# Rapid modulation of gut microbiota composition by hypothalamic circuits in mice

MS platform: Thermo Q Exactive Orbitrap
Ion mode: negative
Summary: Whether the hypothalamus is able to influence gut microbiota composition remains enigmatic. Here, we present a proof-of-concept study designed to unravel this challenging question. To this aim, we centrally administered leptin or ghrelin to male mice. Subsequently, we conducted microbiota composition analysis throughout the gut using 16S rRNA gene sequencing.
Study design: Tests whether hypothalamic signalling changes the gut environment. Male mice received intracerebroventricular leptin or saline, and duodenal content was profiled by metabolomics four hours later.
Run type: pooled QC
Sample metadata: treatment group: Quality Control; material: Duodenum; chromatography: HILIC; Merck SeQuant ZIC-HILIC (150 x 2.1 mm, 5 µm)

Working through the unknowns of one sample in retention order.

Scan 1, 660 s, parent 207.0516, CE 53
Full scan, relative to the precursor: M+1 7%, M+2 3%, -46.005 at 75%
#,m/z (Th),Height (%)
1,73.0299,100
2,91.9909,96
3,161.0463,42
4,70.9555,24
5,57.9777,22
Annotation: Composition C7H11O7-; not identified further. A better scan would help confirm this.
Peaks:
73.0299: C3H5O2-
161.0463: C6H9O5-

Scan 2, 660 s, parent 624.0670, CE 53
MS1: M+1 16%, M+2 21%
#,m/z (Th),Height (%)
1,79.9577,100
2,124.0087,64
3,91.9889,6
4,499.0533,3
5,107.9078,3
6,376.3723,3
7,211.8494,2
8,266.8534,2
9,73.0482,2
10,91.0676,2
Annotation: Formula candidates: C17H28N3O16P2S- 0.22.

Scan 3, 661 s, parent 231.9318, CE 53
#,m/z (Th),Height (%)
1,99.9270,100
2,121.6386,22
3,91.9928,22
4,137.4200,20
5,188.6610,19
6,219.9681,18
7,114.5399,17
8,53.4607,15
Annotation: Reads as inorganic or metal-containing ion. A better scan would help confirm this.

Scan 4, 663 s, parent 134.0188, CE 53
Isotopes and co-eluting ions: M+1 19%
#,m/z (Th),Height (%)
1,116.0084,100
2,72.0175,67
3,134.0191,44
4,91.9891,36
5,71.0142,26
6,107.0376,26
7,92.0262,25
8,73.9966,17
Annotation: Ion formula probably C5HN4O-. The selected precursor is its M+1 isotope peak.

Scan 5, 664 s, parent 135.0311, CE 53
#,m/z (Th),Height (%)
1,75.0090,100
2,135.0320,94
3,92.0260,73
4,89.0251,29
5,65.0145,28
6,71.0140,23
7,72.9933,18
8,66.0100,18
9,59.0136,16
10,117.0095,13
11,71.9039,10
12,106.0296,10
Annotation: Composition C5H3N4O-; not identified further. The spectrum may be mixed.

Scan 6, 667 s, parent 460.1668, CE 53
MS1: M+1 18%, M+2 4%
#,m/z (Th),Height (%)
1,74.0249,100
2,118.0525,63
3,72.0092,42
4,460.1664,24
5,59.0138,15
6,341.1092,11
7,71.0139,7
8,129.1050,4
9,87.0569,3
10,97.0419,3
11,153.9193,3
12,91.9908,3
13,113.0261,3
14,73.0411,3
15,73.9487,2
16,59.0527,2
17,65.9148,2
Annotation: Fragments with one fitting formula: 74.0249 C2H4NO2-, 72.0092 C2H2NO2-, 71.0139 C3H3O2-, 59.0138 C2H3O2-. Often a marker: 74.0249 (glycinate); isomers are possible.

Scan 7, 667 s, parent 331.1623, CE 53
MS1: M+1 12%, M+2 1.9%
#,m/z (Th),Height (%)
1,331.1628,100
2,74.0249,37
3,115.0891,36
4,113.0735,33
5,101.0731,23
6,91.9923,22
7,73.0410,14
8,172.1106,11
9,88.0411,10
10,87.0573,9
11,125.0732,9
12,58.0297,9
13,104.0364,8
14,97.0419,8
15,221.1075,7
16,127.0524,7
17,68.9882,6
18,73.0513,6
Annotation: Likely formula C13H24N4O6 ([M-H]-, ion C13H23N4O6-).

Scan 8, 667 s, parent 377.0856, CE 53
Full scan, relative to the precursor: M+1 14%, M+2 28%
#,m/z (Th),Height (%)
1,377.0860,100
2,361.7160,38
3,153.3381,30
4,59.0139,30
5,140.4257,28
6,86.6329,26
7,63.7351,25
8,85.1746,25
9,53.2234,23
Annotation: Ion formula probably C12H22ClO11-. This ion alone may not settle the call. Some main peaks are unassigned, so the spectrum may be mixed.

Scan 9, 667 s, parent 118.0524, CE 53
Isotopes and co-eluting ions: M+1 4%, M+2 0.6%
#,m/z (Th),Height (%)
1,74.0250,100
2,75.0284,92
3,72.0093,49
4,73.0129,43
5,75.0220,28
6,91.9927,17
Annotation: Fragments with one fitting formula: 74.0250 C2H4NO2-, 72.0093 C2H2NO2-. Often a marker: 74.0250 (glycinate); isomers are possible.

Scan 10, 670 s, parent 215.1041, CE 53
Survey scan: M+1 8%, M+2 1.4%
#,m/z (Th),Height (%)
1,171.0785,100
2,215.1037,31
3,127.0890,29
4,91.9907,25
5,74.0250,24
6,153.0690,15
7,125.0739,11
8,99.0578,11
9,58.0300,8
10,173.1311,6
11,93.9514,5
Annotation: [M-H]- of C9H16N2O4; probably prolylthreonine, CC(O)C(NC(=O)C1CCCN1)C(=O)O or a near isomer. Class: Carboxylic acids and derivatives.
Peaks:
58.0300: C2H4NO-
74.0250: C2H4NO2-
171.0785: C7H11N2O3-
215.1037: precursor
Ranked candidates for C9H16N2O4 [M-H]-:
prolylthreonine, CC(O)C(NC(=O)C1CCCN1)C(=O)O: 0.72
none of these: 0.28

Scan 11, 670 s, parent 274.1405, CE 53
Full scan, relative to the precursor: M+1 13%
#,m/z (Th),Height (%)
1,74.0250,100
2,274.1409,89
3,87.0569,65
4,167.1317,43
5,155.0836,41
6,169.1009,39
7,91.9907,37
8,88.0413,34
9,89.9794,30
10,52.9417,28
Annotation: Likely formula C11H21N3O5 ([M-H]-, ion C11H20N3O5-). A better scan would help confirm this.
Peaks:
74.0250: C2H4NO2-
87.0569: C3H7N2O-
88.0413: C3H6NO2-
155.0836: C7H11N2O2-
274.1409: precursor
Ranked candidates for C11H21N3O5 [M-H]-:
Ile-Gly-Ser, CCC(C)C(N)C(=O)NCC(=O)NC(CO)C(=O)O: 0.14
Leu-Gly-Ser, CC(C)CC(N)C(=O)NCC(=O)NC(CO)C(=O)O: 0.08
Ile-Ser-Gly, CCC(C)C(N)C(=O)NC(CO)C(=O)NCC(=O)O: 0.06
none of these: 0.72

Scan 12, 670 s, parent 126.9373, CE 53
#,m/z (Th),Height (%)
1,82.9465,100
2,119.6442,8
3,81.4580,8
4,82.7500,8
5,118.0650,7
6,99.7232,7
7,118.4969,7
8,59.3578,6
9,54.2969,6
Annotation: Reads as inorganic or metal-containing ion. A better scan would help confirm this.

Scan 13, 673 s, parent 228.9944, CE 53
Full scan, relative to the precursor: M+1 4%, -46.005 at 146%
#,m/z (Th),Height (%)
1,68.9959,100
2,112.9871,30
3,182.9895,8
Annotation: Ion formula probably C4H3F6O4-.
Peaks:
68.9959: CF3-
182.9895: C3HF6O2-

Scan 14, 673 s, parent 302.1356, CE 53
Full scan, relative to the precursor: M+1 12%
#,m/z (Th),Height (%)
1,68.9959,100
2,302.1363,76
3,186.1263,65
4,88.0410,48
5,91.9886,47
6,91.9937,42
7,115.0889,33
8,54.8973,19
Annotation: Composition C12H20N3O6-; not identified further. A better scan would help confirm this.

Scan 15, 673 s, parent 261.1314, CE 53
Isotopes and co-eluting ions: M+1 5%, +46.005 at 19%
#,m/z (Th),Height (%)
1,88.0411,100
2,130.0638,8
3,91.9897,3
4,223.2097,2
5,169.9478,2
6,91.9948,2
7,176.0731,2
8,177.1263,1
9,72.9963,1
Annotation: Ion formula probably C8H17N6O4-. Class: Carboxylic acids and derivatives.
Peaks:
88.0411: C3H6NO2-

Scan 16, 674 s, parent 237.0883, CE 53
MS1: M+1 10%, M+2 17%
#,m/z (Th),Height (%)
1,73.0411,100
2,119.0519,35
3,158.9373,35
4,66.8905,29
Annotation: [M-H]- of C11H14N2O4; probably Gly-Tyr, NCC(=O)NC(Cc1ccc(O)cc1)C(=O)O or a near isomer.
Peaks:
73.0411: C2H5N2O-
Ranked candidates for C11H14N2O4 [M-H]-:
Gly-Tyr, NCC(=O)NC(Cc1ccc(O)cc1)C(=O)O: 0.71
none of these: 0.29

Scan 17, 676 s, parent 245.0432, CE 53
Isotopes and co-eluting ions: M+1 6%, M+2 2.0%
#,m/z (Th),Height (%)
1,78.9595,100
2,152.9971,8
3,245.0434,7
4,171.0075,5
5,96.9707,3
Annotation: [M-H]- of C6H15O8P; best candidate, uncertain: glycero-3-phospho-(1'-glycerol), O=P(O)(OCC(O)CO)OCC(O)CO.
Peaks:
78.9595: O3P-
171.0075: C3H8O6P-
245.0434: precursor
Ranked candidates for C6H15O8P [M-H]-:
glycero-3-phospho-(1'-glycerol), O=P(O)(OCC(O)CO)OCC(O)CO: 0.57
bis(1,3-dihydroxypropan-2-yl) hydrogen phosphate, O=P(O)(OC(CO)CO)OC(CO)CO: 0.08
none of these: 0.35

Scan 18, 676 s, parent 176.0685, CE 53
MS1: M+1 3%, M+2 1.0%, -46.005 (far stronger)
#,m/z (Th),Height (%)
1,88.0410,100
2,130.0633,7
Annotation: Ion formula probably C5H10N3O4-.
Peaks:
88.0410: C3H6NO2-
130.0633: C4H8N3O2-

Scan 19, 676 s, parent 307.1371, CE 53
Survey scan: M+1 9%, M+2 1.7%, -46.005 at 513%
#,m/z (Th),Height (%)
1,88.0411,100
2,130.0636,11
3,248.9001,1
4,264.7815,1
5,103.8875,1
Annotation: Ion formula probably C9H19N6O6-. This ion alone may not settle the call.
Peaks:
88.0411: C3H6NO2-

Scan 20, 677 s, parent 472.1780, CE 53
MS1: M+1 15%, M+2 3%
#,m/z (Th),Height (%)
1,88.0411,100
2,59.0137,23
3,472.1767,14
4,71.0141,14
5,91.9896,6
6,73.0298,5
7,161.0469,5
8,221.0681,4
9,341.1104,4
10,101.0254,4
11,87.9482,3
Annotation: Fragments with one fitting formula: 73.0298 C3H5O2-, 71.0141 C3H3O2-, 59.0137 C2H3O2-.

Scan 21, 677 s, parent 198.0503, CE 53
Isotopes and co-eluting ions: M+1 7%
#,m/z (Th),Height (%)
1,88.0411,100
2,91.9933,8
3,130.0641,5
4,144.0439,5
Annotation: Ion formula probably C5H9N3NaO4-. This ion alone may not settle the call.
Peaks:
88.0411: C3H6NO2-

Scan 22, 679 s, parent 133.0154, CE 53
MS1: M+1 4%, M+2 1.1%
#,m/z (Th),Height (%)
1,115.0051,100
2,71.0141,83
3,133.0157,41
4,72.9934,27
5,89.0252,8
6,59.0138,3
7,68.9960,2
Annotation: Ion formula probably C5HN4O-. A better scan would help confirm this.
